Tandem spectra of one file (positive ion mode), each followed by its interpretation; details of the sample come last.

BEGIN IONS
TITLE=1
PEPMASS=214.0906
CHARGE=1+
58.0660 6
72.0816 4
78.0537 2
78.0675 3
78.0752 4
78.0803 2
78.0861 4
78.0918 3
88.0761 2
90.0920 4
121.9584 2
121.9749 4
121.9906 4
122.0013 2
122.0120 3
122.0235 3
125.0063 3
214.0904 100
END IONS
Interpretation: Small ions: 90.0920 C4H12NO+, 88.0761 C4H10NO+, 72.0816 C4H10N+, 58.0660 C3H8N+. Formula: undetermined. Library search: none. Retention 12.4 min.

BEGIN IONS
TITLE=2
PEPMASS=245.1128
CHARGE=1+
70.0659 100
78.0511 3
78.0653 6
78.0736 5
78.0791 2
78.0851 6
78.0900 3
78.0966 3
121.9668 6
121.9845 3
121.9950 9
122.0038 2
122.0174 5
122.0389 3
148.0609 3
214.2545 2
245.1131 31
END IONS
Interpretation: Small ions: 70.0659 C4H8N+. Ranked ion formulas (unconfirmed): C10H17N2O5+ (score 0.09, explains 26%). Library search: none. Retention 12.4 min.

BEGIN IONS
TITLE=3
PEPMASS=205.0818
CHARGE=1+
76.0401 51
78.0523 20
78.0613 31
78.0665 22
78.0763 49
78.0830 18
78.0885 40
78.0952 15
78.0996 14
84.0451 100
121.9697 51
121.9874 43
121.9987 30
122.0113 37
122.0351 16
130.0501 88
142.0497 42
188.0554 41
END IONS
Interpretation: Tentatively Glutamylglycine, NC(CCC(=O)NCC(=O)O)C(=O)O (C7H12N2O5, [M+H]+). Confidence 0.70. Retention 12.5 min.
Peaks: 76.0401: C2H6NO2+ loss of C5H7NO3; 84.0451: C4H6NO+ loss of C3H7NO4; 130.0501: C5H8NO3+ loss of C2H5NO2; 142.0497: C6H8NO3+ loss of CH5NO2; 188.0554: C7H10NO5+ loss of NH3
Ranked candidates for C7H12N2O5 [M+H]+: Glutamylglycine, NC(CCC(=O)NCC(=O)O)C(=O)O, p=0.70; glycyl-glutamate, NCC(=O)NC(CCC(=O)O)C(=O)O, p=0.10; not listed, p=0.20

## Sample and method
Sample origin: Mus musculus
Mass spectrometer: Thermo Q Exactive HF hybrid Orbitrap
Preparation in this study: Cell pellets extracted with 80% methanol plus amino acid standards, bead homogenized, dried, reconstituted in water; ZIC-pHILIC column, Q Exactive HF, polarity switching data-dependent acquisition.
Material: cultured cells
Treatment: DON (6-diazo-5-oxo-L-norleucine)
Run details: chromatography: HILIC; SeQuant ZIC- pHILIC (150 x 2.1mm, 5um)
Study: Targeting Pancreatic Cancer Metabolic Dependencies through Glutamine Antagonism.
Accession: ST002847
